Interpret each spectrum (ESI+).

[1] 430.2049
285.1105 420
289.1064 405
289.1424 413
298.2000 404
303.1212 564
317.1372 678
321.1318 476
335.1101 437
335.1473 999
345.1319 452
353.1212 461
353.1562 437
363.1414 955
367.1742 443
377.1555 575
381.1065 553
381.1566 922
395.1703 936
Composition C20H32NO9+; not identified further. RT = 6.2 min

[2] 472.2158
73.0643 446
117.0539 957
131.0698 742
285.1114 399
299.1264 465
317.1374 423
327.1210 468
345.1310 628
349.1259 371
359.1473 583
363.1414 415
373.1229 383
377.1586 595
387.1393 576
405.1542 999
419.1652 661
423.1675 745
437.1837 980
C22H34NO10+; most likely C22H30O10 as [M+NH4]+. No structure assigned. RT = 6.1 min

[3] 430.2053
275.0921 435
275.1253 455
303.1209 663 = C17H19O5+
307.1166 406
317.1366 652 = C18H21O5+
335.1097 598 = C17H19O7+ (loss of C3H13NO2)
335.1467 733 = C18H23O6+ (loss of C2H9NO3)
349.1627 475 = C19H25O6+ (loss of CH7NO3)
353.1562 412
363.1039 498
363.1417 863 = C19H23O7+ (loss of CH9NO2)
367.1757 470
377.1557 534
381.1122 443
381.1548 690
395.1285 492
395.1719 999
413.1835 452
C20H32NO9+; most likely C20H28O9 as [M+NH4]+. No structure assigned. This scan alone may not settle the call. RT = 5.9 min

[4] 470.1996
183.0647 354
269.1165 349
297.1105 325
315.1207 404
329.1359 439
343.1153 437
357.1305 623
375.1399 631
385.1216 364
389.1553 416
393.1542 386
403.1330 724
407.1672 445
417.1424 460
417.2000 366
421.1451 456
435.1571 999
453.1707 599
C22H32NO10+; most likely C22H28O10 as [M+NH4]+. No structure assigned. RT = 5.9 min

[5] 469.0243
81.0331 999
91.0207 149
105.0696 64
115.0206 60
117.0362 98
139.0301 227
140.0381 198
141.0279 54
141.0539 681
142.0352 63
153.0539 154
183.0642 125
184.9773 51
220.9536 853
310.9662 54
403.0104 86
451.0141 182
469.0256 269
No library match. No formula scored well. Neutral losses: H2O to 451.0141. Fragments with one fitting formula: 153.0539 C8H9O3+, 141.0539 C7H9O3+, 105.0696 C8H9+, 81.0331 C5H5O+. RT = 6.1 min

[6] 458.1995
216.1223 385 = C10H18NO4+
243.1001 381 = C15H15O3+
285.1101 399
303.1207 513
313.1050 501 = C18H17O5+
331.1156 557 = C18H19O6+
345.1308 813 = C19H21O6+
349.1257 494 = C18H21O7+
359.1096 379 = C19H19O7+ (loss of C2H13NO3)
363.1413 842 = C19H23O7+ (loss of C2H9NO3)
377.1579 522 = C20H25O7+ (loss of CH7NO3)
381.1526 430 = C19H25O8+ (loss of C2H7NO2)
391.1341 849
395.1704 421
405.1460 418
409.1464 769 = C20H25O9+ (loss of CH7NO)
423.1590 999
441.1739 514 = C21H29O10+ (loss of NH3)
Composition C21H32NO10+; not identified further. RT = 6.0 min

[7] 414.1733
287.0901 334 = C16H15O5+
301.1057 307 = C17H17O5+
301.1421 605 = C18H21O4+
319.1157 650 = C17H19O6+ (loss of C2H9NO3)
319.1522 452 = C18H23O5+ (loss of CH5NO4)
329.1364 320
333.1674 501
337.1258 489 = C17H21O7+ (loss of C2H7NO2)
347.1105 431 = C18H19O7+ (loss of CH9NO2)
347.1453 420
351.1403 438
361.1623 524
365.1184 744
365.1602 429
379.1349 693
379.1732 999
397.1397 554
397.1917 443
Composition C19H28NO9+; not identified further. RT = 5.8 min

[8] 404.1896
59.0492 135 = C3H7O+
101.0592 961 = C5H9O2+
114.0907 999
123.0796 130 = C8H11O+
153.0539 149 = C8H9O3+
200.1273 195 = C10H18NO3+
249.1114 148
255.1204 160 = C13H19O5+
277.1052 233 = C15H17O5+
291.1208 187 = C16H19O5+
295.1161 196 = C15H19O6+
305.0992 144
309.1311 299 = C16H21O6+ (loss of C2H9NO3)
323.1118 135
337.1256 275 = C17H21O7+ (loss of CH9NO2)
355.1382 284
369.1512 227 = C18H25O8+ (loss of H2O + NH3)
386.2144 376
Ion formula probably C18H30NO9+. RT = 5.9 min

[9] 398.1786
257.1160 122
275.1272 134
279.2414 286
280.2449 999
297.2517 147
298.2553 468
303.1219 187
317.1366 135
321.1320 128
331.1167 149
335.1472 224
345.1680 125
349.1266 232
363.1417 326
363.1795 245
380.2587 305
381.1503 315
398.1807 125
Composition C19H28NO8+; not identified further. This scan alone may not settle the call. RT = 5.9 min

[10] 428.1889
72.0532 632
131.0697 562 = C6H11O3+
273.1111 461
287.1260 412 = C17H19O4+
301.1051 452 = C17H17O5+
305.1354 383
315.1210 466 = C18H19O5+
333.1314 776 = C18H21O6+ (loss of C2H9NO3)
351.1406 561
361.1227 587
361.1664 475
365.1572 530 = C19H25O7+ (loss of CH5NO2)
375.1366 380
375.1827 356
379.1370 786 = C19H23O8+ (loss of CH7NO)
393.1488 999
393.1995 408
411.1605 604
C20H30NO9+; most likely C20H26O9 as [M+NH4]+. No structure assigned. RT = 5.9 min

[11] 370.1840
67.0540 229 = C5H7+
84.0440 750
94.0647 146
109.0642 138 = C7H9O+
127.0748 174 = C7H11O2+
128.0522 999
143.0254 141
184.0783 175
257.1160 132 = C16H17O3+
275.1262 233 = C16H19O4+ (loss of C2H9NO3)
289.1418 184 = C17H21O4+ (loss of CH7NO3)
293.1368 178 = C16H21O5+ (loss of C2H7NO2)
303.1209 165 = C17H19O5+ (loss of CH9NO2)
307.1523 213 = C17H23O5+ (loss of CH5NO2)
317.1368 187 = C18H21O5+ (loss of 2 H2O + NH3)
321.1319 214 = C17H21O6+ (loss of CH7NO)
335.1469 408 = C18H23O6+ (loss of H2O + NH3)
353.1575 414 = C18H25O7+ (loss of NH3)
Composition C18H28NO7+; not identified further. RT = 6.0 min

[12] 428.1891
117.0539 446 = C5H9O3+
131.0696 633 = C6H11O3+
287.1263 394 = C17H19O4+
301.1057 411 = C17H17O5+
305.1367 348 = C17H21O5+
315.1208 431 = C18H19O5+
333.1310 669 = C18H21O6+ (loss of C2H9NO3)
347.1468 384 = C19H23O6+ (loss of CH7NO3)
351.1420 472 = C18H23O7+ (loss of C2H7NO2)
361.1257 673 = C19H21O7+ (loss of CH9NO2)
365.1578 558 = C19H25O7+ (loss of CH5NO2)
375.1371 338
375.1820 446
379.1365 736 = C19H23O8+ (loss of CH7NO)
393.1482 999
393.1910 440
411.1613 691
428.1909 354 = precursor
Composition C20H30NO9+; not identified further. RT = 6.0 min

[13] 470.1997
297.1098 330
301.1416 343 = C18H21O4+
315.1206 452
329.1356 372 = C19H21O5+
343.1153 494 = C19H19O6+
357.1302 518
357.1686 374 = C21H25O5+
361.1256 427 = C19H21O7+
375.1418 991 = C20H23O7+ (loss of C2H9NO3)
389.1564 453 = C21H25O7+ (loss of CH7NO3)
393.1523 457 = C20H25O8+ (loss of C2H7NO2)
403.1337 773
407.1706 551
417.1411 434
417.1987 393
421.1455 952
435.1562 999
453.1695 500
C22H32NO10+; most likely C22H28O10 as [M+NH4]+. No structure assigned. RT = 6.0 min

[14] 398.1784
59.0491 670 = C3H7O+
131.0697 666 = C6H11O3+
243.1003 371
257.1154 364 = C16H17O3+
275.1259 472 = C16H19O4+
303.1210 723 = C17H19O5+ (loss of C2H9NO3)
317.1362 365 = C18H21O5+ (loss of CH7NO3)
317.1730 339
321.1312 526 = C17H21O6+ (loss of C2H7NO2)
331.1154 521 = C18H19O6+ (loss of CH9NO2)
335.1466 543 = C18H23O6+ (loss of CH5NO2)
345.1679 429
349.1259 751 = C18H21O7+ (loss of CH7NO)
363.1407 999
363.1790 760
380.2413 348
381.1517 875 = C19H25O8+ (loss of NH3)
381.1906 380
Composition C19H28NO8+; not identified further. RT = 6.1 min

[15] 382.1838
57.0335 82 = C3H5O+
59.0491 999 = C3H7O+
117.0539 60 = C5H9O3+
117.0903 488 = C6H13O2+
175.1319 151 = C9H19O3+
289.1064 41 = C16H17O5+ (loss of C3H11NO2)
289.1426 44 = C17H21O4+ (loss of C2H7NO3)
303.1581 50 = C18H23O4+ (loss of CH5NO3)
307.1167 45 = C16H19O6+ (loss of C3H9NO)
317.1379 45
321.1688 46 = C18H25O5+ (loss of CH3NO2)
331.1529 56
335.1108 56
349.1259 55
349.1637 112
367.1368 56
367.1743 70
367.2666 102
C19H28NO7+; most likely C19H24O7 as [M+NH4]+. No structure assigned. This scan alone may not settle the call. RT = 6.0 min

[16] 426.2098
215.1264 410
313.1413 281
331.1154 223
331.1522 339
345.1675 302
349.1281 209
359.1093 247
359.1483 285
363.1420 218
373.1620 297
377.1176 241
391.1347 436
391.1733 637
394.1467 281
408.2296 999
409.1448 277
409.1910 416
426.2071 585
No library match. No formula scored well. Neutral losses: H2O + NH3 to 391.1733. RT = 5.9 min

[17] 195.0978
71.0488 129 = C4H7O+
79.0538 110 = C6H7+
93.0694 213 = C7H9+
107.0849 350 = C8H11+ (loss of CH5NaO3)
109.0642 131 = C7H9O+ (loss of C2H7NaO2)
111.0798 110 = C7H11O+ (loss of C2H5NaO2)
119.0849 224 = C9H11+ (loss of H5NaO3)
121.0641 250 = C8H9O+ (loss of CH7NaO2)
121.1004 214 = C9H13+ (loss of H3NaO3)
135.0797 999 = C9H11O+ (loss of H5NaO2)
135.1160 300
137.0954 448 = C9H13O+ (loss of H3NaO2)
149.0952 159
153.0901 129 = C9H13O2+ (loss of H3NaO)
159.1159 125
163.0744 340
177.1263 210
195.0991 879 = precursor
Ion formula probably C9H16NaO3+. The call may need more than this one scan. RT = 5.9 min

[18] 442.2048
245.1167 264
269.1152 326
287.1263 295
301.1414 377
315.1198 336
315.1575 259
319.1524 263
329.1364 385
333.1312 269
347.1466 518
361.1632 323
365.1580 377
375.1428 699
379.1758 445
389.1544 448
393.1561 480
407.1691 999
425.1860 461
C21H32NO9+; most likely C21H28O9 as [M+NH4]+. No structure assigned. RT = 6.0 min

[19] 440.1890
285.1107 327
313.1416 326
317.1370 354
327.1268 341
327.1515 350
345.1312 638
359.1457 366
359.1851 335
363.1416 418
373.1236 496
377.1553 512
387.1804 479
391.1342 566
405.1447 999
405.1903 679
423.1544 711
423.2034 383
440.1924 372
Ion formula probably C21H30NO9+. Another ion of the same compound would help confirm this. RT = 6.0 min

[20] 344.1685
83.0485 388 = C5H7O+
95.0485 685 = C6H7O+
151.0745 783 = C9H11O2+
163.0745 396 = C10H11O2+
217.0851 421 = C13H13O3+
231.1360 392 = C15H19O2+
235.0949 420 = C13H15O4+
249.1107 814 = C14H17O4+ (loss of C2H9NO3)
259.1312 438
267.1211 553 = C14H19O5+ (loss of C2H7NO2)
277.1057 609 = C15H17O5+ (loss of CH9NO2)
277.1416 999
281.1370 586 = C15H21O5+ (loss of CH5NO2)
291.1568 431
295.1158 696 = C15H19O6+ (loss of CH7NO)
309.1310 820 = C16H21O6+ (loss of H2O + NH3)
309.1673 524
327.1424 767 = C16H23O7+ (loss of NH3)
Composition C16H26NO7+; not identified further. RT = 6.0 min

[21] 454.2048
269.1155 253
299.1258 368
313.1412 416 = C19H21O4+
327.1207 280 = C19H19O5+
331.1521 336 = C19H23O5+
341.1360 504 = C20H21O5+
359.1471 485 = C20H23O6+ (loss of C2H9NO3)
369.1311 258 = C21H21O6+ (loss of CH11NO3)
373.1624 445 = C21H25O6+ (loss of CH7NO3)
377.1201 247 = C19H21O8+ (loss of C3H11NO)
377.1635 275
387.1409 480 = C21H23O7+ (loss of CH9NO2)
391.1762 419
401.1494 393
401.1949 301
405.1570 569
419.1654 999
437.1814 683
C22H32NO9+; most likely C22H28O9 as [M+NH4]+. No structure assigned. RT = 5.9 min

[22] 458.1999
275.1263 444 = C16H19O4+
285.1111 483
299.1270 358 = C18H19O4+
303.1212 604
317.1366 471 = C18H21O5+
331.1159 658 = C18H19O6+
335.1479 362 = C18H23O6+
345.1320 545 = C19H21O6+
349.1265 517 = C18H21O7+
363.1419 852 = C19H23O7+ (loss of C2H9NO3)
373.1227 449
381.1519 567 = C19H25O8+ (loss of C2H7NO2)
391.1331 936
391.1757 370
395.1694 366
405.1527 349 = C21H25O8+ (loss of 2 H2O + NH3)
409.1444 940
423.1573 999
C21H32NO10+; most likely C21H28O10 as [M+NH4]+. No structure assigned. RT = 6.2 min

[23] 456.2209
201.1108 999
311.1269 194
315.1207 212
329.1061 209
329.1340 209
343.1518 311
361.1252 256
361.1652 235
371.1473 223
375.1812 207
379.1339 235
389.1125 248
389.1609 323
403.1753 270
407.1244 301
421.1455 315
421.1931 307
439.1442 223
Ion formula probably C22H34NO9+. RT = 6.1 min

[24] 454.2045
285.1102 294
299.1266 374
313.1414 355 = C19H21O4+
327.1208 324 = C19H19O5+
331.1528 285 = C19H23O5+
341.1366 568 = C20H21O5+
345.1319 302 = C19H21O6+
359.1470 648 = C20H23O6+ (loss of C2H9NO3)
373.1626 453 = C21H25O6+ (loss of CH7NO3)
377.1616 325
387.1410 622 = C21H23O7+ (loss of CH9NO2)
391.1746 429
401.1532 454
405.1551 616
419.1646 999
419.2092 289
422.1868 305
437.1769 744 = C22H29O9+ (loss of NH3)
C22H32NO9+; most likely C22H28O9 as [M+NH4]+. No structure assigned. RT = 6.1 min

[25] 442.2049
273.1103 345
287.1263 399
315.1211 452 = C18H19O5+
319.1162 319
329.1365 497 = C19H21O5+
333.1313 438 = C18H21O6+
347.1091 345
347.1475 658 = C19H23O6+ (loss of C2H9NO3)
361.1628 407 = C20H25O6+ (loss of CH7NO3)
365.1594 458
375.1418 708 = C20H23O7+ (loss of CH9NO2)
379.1733 463 = C20H27O7+ (loss of CH5NO2)
389.1525 464
393.1146 370
393.1573 600
407.1280 424
407.1710 999
425.1847 535
C21H32NO9+; most likely C21H28O9 as [M+NH4]+. No structure assigned. This scan alone may not settle the call. RT = 5.9 min

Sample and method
Listed for the study as a whole: environmental samples, Synechococcus
Mass spectrometer: Q Exactive Plus
Preparation in this study: Solid-phase extraction (PPL) of marine DOM; reversed-phase LC-MS/MS, positive mode, Q Exactive Plus.
Study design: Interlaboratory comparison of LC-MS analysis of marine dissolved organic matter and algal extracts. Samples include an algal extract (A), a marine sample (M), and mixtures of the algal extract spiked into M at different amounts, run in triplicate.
Run details: material: marine dissolved organic matter; method: positive mode MS2, Q Exactive Plus
Data set: DOM Inter-Laboratory-LCMS-2021-Lab030
Keywords: DOM, Interlab study
